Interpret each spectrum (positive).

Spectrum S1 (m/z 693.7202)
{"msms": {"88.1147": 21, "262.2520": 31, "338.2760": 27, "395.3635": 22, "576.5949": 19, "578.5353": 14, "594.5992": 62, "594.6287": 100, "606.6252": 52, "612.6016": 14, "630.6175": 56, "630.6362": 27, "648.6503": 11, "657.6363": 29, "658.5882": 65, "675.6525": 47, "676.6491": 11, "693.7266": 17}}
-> Likely inorganic or metal-containing ion. Retention time: 8.6 min.

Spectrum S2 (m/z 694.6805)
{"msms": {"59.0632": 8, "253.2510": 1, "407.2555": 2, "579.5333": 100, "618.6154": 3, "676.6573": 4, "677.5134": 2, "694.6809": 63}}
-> Likely inorganic or metal-containing ion. Retention time: 8.6 min.

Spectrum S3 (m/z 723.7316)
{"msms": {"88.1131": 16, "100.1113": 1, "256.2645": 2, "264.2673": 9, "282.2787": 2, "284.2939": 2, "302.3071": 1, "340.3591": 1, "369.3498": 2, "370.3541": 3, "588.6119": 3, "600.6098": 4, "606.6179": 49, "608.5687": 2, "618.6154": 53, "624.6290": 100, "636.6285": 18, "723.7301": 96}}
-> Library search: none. Candidate ion formulas, none certain: C46H95N2O3+ 0.48. By mass alone: 88.1131 C5H14N+. Retention time: 8.6 min.

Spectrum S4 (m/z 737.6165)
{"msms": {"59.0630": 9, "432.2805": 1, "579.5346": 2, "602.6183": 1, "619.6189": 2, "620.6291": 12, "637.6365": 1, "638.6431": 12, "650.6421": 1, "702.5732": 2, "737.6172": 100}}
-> Tentative composition C47H81N2O4+. Another ion of the same compound would help confirm this. Retention time: 8.7 min.

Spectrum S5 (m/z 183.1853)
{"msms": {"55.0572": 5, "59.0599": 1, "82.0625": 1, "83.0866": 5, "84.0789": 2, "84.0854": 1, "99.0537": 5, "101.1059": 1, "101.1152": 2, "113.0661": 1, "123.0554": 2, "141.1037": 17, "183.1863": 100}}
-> Tentative composition C11H23N2+. This scan alone may not settle the call. Retention time: 8.7 min.

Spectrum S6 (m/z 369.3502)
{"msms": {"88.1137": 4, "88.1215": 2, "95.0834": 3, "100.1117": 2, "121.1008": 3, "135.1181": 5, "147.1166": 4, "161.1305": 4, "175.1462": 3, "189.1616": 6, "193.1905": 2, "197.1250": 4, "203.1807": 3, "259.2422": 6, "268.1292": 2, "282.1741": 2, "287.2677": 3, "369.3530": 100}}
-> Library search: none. No formula scored well. By mass alone: 147.1166 C11H15+, 121.1008 C9H13+, 100.1117 C6H14N+. Retention time: 8.7 min.

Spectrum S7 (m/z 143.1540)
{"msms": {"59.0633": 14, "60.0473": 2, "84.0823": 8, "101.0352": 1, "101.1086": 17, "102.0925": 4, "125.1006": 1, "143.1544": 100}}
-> Tentative composition C8H19N2+. Another ion of the same compound would help confirm this. Retention time: 8.8 min.

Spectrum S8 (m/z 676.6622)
{"msms": {"252.2672": 2, "262.2547": 2, "264.2693": [19, "C18H34N+"], "278.2841": 2, "280.3019": 2, "282.2801": 2, "290.2833": [4, "C20H36N+"], "292.2994": [13, "C20H38N+"], "310.3160": 2, "616.1711": 1, "628.6193": 1, "640.6396": [8, "C44H82NO+ (loss of 2 H2O)"], "658.6473": [100, "C44H84NO2+ (loss of H2O)"], "672.6272": 2}}
-> A weak lead: Cer 44:2;O2, C44H85NO3, [M+H]+. Retention time: 8.9 min.

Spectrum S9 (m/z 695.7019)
{"msms": {"88.1134": 4, "252.2690": 2, "264.2680": [23, "C18H34N+"], "282.2792": 4, "408.2583": 1, "578.6894": 1, "579.5363": 1, "580.5370": 100, "590.6238": 1, "602.6132": 1, "608.6303": 7, "614.6226": [8, "C42H80NO+ (loss of C2H11NO2)"], "632.6323": [78, "C42H82NO2+ (loss of C2H9NO)"], "633.6351": 1, "650.6434": [33, "C42H84NO3+ (loss of C2H7N)"], "660.5975": 2, "678.5143": 2}}
-> Tentative composition C44H91N2O3+. Retention time: 8.9 min.

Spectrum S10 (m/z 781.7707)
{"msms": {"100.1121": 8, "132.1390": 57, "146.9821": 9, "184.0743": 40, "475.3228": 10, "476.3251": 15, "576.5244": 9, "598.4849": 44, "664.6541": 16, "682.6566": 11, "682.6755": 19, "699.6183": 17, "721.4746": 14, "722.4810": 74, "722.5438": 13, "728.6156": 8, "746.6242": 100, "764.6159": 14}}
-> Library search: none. No formula scored well. By mass alone: 132.1390 C7H18NO+, 100.1121 C6H14N+. Retention time: 8.9 min.

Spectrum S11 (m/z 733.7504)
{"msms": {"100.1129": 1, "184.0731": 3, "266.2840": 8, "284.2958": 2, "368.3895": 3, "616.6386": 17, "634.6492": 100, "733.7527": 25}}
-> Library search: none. Candidate ion formulas, none certain: C48H97N2O2+ 0.59. If C48H97N2O2+: main product ions: 634.6492 C42H84NO2+, 616.6386 C42H82NO+, 266.2840 C18H36N+. Retention time: 8.9 min.

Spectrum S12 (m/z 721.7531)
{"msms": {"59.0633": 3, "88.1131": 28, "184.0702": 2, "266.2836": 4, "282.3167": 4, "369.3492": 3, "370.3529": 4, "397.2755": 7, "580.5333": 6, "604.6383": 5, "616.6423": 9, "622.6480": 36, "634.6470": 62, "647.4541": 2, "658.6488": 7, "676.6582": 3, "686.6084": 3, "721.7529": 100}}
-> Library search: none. Candidate ion formulas, none certain: C47H97N2O2+ 0.53. If C47H97N2O2+: fragment formulas: 634.6470 C42H84NO2+, 622.6480 C41H84NO2+, 604.6383 C41H82NO+, 369.3492 C22H45N2O2+, 282.3167 C19H40N+, 266.2836 C18H36N+, 88.1131 C5H14N+. Retention time: 9.0 min.

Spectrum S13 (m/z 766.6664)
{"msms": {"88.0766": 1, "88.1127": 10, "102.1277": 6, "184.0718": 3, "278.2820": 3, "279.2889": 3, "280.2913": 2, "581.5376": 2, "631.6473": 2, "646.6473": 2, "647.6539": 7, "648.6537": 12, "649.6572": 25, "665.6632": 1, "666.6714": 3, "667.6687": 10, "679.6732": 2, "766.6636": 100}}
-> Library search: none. No formula scored well. By mass alone: 102.1277 C6H16N+, 88.1127 C5H14N+, 88.0766 C4H10NO+. Retention time: 9.0 min.

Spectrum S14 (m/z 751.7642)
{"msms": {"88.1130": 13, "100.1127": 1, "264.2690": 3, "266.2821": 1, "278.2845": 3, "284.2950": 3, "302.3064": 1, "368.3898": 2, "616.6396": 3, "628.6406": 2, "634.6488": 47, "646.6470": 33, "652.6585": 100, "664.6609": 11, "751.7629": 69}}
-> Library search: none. Candidate ion formulas, none certain: C48H99N2O3+ 0.25. By mass alone: 88.1130 C5H14N+. Retention time: 9.0 min.

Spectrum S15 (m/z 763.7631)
{"msms": {"184.0728": 1, "252.2692": 1, "264.2686": [15, "C18H34N+"], "278.2845": 2, "282.2796": 2, "616.6390": 2, "628.6368": 9, "646.6484": [100, "C43H84NO2+"], "664.6594": [33, "C43H86NO3+ (loss of C6H13N)"], "763.7636": [26, "C49H99N2O3+ (precursor)"]}}
-> Ion C49H99N2O3+, likely [M+NH4]+ of C49H95NO3; structure open. Retention time: 9.1 min.

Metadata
Source: Homo sapiens
Study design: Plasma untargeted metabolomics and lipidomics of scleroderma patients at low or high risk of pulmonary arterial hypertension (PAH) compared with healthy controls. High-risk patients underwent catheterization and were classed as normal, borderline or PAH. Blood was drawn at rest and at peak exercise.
This injection: material: plasma; clinical group: scleroderma, high risk, borderline pulmonary pressures; method: reversed-phase LC-MS, positive mode, QTOF; treatment: peak exercise
Project: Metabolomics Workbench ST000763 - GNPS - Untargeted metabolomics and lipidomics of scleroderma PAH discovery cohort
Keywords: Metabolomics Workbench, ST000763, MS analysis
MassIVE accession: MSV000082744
